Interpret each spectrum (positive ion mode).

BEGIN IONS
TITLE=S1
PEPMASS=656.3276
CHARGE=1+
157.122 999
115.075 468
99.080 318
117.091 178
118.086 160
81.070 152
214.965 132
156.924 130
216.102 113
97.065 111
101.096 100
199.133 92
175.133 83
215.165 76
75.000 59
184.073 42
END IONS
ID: Small ions: 157.122 C9H17O2+, 115.075 C6H11O2+, 99.080 C6H11O+. Ranked ion formulas (unconfirmed): C32H50NO13+ (84% of fragment height). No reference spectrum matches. It comes off at 620 s.

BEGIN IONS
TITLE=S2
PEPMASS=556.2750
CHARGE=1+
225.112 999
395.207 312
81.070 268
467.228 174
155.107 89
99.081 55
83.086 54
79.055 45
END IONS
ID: C27H42NO11+; most likely C27H38O11 as [M+NH4]+. No structure assigned. Confidence 0.85. It comes off at 622 s.
Structure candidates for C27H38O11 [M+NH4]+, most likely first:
C=CC(=O)OCC(CC)(COCCC(=O)OCC(CC)(COC(=O)C=C)COC(=O)C=C)COC(=O)C=C (0.46)
C=CC(=O)OCCC(=O)OCC(CC)(COCC(CC)(COC(=O)C=C)COC(=O)C=C)COC(=O)C=C (in silico) (0.04)
other (0.50)

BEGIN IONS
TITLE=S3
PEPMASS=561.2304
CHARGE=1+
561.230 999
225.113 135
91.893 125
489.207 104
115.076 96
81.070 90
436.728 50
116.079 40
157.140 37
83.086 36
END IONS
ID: Best ion formula, uncertain: C27H38NaO11+. This ion alone may not settle the call. It comes off at 623 s.

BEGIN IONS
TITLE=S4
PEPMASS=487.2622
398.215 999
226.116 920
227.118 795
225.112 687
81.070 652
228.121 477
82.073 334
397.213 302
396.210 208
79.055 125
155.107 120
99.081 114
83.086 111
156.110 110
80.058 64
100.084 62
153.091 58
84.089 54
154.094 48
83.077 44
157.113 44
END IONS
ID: Small ions: 155.107 C9H15O2+, 81.070 C6H9+, 79.055 C6H7+. Formula: undetermined. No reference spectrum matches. It comes off at 624 s.

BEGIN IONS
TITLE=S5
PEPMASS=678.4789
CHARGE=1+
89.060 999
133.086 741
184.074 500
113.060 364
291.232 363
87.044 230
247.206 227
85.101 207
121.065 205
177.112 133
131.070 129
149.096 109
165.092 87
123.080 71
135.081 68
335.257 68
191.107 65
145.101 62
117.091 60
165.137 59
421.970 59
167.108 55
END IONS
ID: Small ions: 133.086 C6H13O3+, 113.060 C6H9O2+, 89.060 C4H9O2+. Possible markers: 133.086 (polyethylene glycol unit), 89.060 (polyethylene glycol unit). Formula: undetermined. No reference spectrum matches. It comes off at 629 s.

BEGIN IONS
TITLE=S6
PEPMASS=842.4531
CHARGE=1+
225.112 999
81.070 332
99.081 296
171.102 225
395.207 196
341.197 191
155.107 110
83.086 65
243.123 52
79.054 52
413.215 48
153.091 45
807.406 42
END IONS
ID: Small ions: 171.102 C9H15O3+, 99.081 C6H11O+, 81.070 C6H9+. Formula: undetermined. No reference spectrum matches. It comes off at 648 s.

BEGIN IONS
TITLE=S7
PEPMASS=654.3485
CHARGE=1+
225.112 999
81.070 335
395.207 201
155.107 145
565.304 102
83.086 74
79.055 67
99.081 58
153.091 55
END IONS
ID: Small ions: 155.107 C9H15O2+, 83.086 C6H11+, 81.070 C6H9+. Ranked ion formulas (unconfirmed): C33H52NO12+ (89% of fragment height). If right, neutral C33H48O12, [M+NH4]+. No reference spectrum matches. It comes off at 651 s.

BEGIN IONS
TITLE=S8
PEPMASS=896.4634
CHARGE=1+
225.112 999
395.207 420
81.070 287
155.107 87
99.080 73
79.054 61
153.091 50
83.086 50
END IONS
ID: Small ions: 155.107 C9H15O2+, 99.080 C6H11O+, 81.070 C6H9+. Formula: undetermined. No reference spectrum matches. It comes off at 661 s.

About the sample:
Source given for the study: Ocean Environmental Samples
MS platform: Q Exactive
Method: Q Exactive
Data set: 220420 EcoHABMBARI0421 EnvMetabOrbi
